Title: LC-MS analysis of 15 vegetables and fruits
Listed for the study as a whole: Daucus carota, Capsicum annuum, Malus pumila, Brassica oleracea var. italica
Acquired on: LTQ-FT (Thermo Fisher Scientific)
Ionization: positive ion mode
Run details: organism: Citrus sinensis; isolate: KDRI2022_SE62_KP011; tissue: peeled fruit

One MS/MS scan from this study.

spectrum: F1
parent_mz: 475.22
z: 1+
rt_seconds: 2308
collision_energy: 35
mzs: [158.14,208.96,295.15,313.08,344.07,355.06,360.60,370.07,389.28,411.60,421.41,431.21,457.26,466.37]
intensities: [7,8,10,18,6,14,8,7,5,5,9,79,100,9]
Tentative composition C22H35O11+. This spectrum alone may not be enough to confirm it.
